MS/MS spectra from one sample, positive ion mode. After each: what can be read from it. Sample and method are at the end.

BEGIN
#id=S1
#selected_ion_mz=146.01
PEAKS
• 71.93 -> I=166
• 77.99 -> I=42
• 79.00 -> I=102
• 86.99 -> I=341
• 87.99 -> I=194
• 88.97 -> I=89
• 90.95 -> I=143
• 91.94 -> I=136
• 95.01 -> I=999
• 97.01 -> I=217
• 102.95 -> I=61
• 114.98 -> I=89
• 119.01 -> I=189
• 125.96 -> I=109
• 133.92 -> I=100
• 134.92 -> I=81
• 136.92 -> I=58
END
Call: Reads as inorganic or metal-containing ion. This scan alone may not settle the call. Estimated probability 0.73. Observed at 39 s.

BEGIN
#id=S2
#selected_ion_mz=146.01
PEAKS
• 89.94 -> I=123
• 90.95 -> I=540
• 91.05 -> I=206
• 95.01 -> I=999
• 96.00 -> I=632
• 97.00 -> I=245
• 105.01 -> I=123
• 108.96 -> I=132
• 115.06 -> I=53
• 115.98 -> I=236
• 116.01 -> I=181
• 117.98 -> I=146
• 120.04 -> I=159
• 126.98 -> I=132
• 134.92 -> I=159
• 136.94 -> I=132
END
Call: Reads as inorganic or metal-containing ion. This scan alone may not settle the call. Estimated probability 0.69. Observed at 40 s.

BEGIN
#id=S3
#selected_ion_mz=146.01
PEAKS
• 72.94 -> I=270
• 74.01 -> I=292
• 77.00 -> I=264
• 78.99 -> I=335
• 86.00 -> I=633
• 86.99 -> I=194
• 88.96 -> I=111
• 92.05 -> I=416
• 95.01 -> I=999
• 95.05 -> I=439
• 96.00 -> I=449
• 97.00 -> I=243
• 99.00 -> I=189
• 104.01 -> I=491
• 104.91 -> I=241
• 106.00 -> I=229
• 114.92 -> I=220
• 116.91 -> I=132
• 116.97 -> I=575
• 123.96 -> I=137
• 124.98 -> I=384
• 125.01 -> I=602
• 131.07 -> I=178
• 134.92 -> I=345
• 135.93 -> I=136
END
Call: Reads as inorganic or metal-containing ion. This scan alone may not settle the call. Estimated probability 0.75. Observed at 41 s.

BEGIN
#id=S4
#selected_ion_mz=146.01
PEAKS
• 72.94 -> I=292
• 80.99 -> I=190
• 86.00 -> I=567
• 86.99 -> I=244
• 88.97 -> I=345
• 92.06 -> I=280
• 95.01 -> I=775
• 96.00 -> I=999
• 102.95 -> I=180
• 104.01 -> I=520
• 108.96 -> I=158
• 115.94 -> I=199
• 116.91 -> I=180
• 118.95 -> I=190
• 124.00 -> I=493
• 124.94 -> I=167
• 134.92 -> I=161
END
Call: Reads as inorganic or metal-containing ion. This scan alone may not settle the call. Estimated probability 0.70. Observed at 42 s.

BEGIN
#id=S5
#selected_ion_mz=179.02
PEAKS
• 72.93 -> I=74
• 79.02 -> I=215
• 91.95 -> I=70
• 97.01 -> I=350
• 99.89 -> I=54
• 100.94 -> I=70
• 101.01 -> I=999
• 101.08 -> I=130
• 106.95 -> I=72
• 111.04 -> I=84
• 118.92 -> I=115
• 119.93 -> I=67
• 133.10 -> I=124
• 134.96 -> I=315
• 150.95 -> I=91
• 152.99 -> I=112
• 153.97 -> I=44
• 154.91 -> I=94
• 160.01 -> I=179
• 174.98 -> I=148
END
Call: Reads as inorganic or metal-containing ion. This scan alone may not settle the call. Estimated probability 0.67. Observed at 54 s.

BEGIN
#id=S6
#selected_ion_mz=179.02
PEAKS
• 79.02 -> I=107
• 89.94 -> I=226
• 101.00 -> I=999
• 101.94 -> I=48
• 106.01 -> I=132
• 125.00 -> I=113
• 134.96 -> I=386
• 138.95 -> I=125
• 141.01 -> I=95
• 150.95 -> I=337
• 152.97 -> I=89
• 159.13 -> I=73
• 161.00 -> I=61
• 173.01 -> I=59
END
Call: Reads as inorganic or metal-containing ion. Estimated probability 0.80. Observed at 56 s.

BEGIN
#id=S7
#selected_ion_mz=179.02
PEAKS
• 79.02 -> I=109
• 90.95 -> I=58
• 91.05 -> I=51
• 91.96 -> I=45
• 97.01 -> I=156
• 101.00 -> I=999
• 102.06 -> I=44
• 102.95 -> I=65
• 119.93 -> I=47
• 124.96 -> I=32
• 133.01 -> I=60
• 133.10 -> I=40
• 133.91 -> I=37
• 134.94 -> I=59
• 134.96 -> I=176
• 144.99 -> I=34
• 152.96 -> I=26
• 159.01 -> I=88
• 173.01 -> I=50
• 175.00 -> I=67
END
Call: Reads as inorganic or metal-containing ion. This scan alone may not settle the call. Estimated probability 0.56. Observed at 59 s.

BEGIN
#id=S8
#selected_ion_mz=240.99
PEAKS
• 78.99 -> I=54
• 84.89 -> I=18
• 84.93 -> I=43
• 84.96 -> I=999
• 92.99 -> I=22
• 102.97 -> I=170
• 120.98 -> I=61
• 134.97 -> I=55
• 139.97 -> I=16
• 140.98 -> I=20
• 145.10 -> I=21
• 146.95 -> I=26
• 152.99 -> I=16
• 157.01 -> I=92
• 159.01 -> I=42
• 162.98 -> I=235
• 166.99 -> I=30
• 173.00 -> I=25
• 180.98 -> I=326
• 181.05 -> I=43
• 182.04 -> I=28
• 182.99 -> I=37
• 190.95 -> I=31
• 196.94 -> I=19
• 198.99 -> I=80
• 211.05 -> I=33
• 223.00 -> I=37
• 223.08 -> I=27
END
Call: Reads as inorganic or metal-containing ion. Estimated probability 0.80. Observed at 59 s.

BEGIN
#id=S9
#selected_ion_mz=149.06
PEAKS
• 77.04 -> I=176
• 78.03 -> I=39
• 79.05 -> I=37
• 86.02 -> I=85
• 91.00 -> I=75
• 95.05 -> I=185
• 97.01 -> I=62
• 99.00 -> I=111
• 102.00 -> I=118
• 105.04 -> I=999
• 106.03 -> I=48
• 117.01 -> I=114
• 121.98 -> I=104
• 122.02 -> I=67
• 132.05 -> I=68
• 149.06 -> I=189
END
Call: Tentative composition C9H9O2+. Observed at 61 s.

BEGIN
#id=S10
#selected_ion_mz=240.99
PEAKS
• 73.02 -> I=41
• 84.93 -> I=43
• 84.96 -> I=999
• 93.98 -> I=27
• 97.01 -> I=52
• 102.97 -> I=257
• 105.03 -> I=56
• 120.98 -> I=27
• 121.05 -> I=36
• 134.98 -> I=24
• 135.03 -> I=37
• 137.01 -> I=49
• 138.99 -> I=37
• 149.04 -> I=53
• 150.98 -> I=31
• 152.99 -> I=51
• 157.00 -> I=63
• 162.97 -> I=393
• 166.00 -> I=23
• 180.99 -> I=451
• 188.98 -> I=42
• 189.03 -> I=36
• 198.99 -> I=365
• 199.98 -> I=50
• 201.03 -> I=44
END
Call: Reads as inorganic or metal-containing ion. Estimated probability 0.80. Observed at 63 s.

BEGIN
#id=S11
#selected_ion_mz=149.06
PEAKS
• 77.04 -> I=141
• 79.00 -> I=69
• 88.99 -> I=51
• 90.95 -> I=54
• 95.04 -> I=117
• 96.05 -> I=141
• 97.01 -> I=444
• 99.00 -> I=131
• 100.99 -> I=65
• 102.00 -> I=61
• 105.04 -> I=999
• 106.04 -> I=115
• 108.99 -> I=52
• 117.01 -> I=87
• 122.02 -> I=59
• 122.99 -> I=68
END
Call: Tentative composition C9H9O2+. This scan alone may not settle the call. Observed at 68 s.

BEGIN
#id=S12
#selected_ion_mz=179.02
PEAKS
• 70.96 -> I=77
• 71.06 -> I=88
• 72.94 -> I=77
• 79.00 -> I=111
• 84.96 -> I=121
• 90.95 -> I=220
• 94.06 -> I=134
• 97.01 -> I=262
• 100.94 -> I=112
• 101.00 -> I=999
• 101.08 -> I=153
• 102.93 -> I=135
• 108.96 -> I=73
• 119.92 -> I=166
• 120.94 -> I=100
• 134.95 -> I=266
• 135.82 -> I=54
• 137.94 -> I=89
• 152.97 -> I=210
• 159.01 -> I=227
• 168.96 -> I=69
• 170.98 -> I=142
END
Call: Tentative composition C4H12NaO2S2+. This scan alone may not settle the call. Observed at 71 s.

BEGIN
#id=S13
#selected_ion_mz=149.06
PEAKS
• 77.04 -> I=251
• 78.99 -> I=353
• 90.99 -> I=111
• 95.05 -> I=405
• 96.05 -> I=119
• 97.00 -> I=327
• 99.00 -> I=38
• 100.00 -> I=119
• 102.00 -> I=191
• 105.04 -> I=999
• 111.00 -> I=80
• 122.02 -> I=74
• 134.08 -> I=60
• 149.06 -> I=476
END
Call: Tentative composition C9H9O2+. Another ion of the same compound would help confirm this. Observed at 81 s.

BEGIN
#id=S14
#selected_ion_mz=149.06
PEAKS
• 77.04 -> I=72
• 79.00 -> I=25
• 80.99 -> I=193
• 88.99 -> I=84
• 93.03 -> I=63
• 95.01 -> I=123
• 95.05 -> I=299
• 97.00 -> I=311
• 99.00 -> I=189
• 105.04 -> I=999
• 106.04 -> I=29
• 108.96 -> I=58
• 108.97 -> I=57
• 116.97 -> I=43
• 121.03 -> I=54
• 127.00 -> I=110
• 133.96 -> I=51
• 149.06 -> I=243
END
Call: Tentative composition C9H9O2+. Another ion of the same compound would help confirm this. Observed at 82 s.

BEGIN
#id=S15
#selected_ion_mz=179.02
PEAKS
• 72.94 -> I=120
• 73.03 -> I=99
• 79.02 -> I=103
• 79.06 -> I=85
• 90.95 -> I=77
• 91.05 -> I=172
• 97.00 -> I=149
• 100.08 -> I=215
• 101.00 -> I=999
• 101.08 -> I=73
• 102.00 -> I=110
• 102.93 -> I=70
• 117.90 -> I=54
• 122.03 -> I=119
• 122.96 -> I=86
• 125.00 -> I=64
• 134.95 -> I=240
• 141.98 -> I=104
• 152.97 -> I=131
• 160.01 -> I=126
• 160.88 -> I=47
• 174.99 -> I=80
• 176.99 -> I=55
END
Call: Tentative composition C4H12NaO2S2+. This scan alone may not settle the call. Estimated probability 0.78. Observed at 86 s.

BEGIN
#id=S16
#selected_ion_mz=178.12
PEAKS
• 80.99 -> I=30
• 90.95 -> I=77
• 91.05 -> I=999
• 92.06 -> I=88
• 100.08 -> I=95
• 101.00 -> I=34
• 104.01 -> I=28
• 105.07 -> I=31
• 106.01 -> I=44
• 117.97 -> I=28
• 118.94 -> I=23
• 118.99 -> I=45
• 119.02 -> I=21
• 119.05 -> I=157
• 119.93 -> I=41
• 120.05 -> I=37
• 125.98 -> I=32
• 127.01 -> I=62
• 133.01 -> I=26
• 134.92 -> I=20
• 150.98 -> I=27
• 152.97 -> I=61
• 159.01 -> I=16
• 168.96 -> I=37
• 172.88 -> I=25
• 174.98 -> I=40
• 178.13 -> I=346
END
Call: Ion formula C11H16NO+; adduct and structure open. This scan alone may not settle the call. Estimated probability 0.97. Observed at 93 s.
Structure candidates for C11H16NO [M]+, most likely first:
(2-formylphenyl)methyl-trimethylazanium, C[N+](C)(C)Cc1ccccc1C=O, p=0.34
(4-formylphenyl)methyl-trimethylazanium, C[N+](C)(C)Cc1ccc(C=O)cc1, p=0.22
trimethyl-(2-oxo-1-phenylethyl)azanium, C[N+](C)(C)C(C=O)c1ccccc1, p=0.05
trimethyl(phenacyl)azanium, C[N+](C)(C)CC(=O)c1ccccc1, p=0.04
not listed, p=0.35

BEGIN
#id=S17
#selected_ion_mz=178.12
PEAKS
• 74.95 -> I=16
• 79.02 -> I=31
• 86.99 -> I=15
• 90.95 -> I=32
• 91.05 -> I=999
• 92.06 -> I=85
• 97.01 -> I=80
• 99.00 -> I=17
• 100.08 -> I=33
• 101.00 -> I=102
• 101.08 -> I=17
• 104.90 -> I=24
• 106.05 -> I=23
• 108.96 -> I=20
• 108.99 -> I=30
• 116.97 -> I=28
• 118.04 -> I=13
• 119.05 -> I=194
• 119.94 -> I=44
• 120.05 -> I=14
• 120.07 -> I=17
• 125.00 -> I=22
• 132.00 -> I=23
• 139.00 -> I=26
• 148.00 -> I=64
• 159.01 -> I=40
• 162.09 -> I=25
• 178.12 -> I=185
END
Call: Ion formula C11H16NO+; adduct and structure open. This scan alone may not settle the call. Estimated probability 0.91. Observed at 94 s.

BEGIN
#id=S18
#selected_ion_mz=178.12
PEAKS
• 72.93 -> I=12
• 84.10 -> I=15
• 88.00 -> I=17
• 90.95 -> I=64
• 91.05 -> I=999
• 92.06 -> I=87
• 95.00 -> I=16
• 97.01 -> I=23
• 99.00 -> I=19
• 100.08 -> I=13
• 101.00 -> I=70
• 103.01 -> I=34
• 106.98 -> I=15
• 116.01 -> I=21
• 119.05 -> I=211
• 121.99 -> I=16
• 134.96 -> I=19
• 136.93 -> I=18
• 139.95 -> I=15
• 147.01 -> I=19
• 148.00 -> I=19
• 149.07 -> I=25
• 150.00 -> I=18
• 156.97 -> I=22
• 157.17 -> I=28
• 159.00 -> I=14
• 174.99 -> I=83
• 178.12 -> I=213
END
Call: Tentative composition C11H16NO+. This scan alone may not settle the call. Estimated probability 0.86. Observed at 95 s.

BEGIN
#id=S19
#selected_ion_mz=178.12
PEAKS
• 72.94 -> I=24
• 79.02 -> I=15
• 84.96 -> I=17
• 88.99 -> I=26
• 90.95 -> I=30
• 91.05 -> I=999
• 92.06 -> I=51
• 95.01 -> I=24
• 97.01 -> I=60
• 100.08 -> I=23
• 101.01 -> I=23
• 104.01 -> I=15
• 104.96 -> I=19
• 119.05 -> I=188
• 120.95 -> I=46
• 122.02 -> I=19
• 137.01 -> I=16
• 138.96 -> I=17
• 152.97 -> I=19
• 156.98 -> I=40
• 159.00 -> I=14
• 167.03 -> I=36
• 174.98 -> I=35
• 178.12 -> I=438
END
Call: Ion formula C11H16NO+; adduct and structure open. This scan alone may not settle the call. Estimated probability 0.91. Observed at 96 s.

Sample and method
Instrument: Maxis II HD Bruker q-TOF
Sample metadata: run type: blank
Project: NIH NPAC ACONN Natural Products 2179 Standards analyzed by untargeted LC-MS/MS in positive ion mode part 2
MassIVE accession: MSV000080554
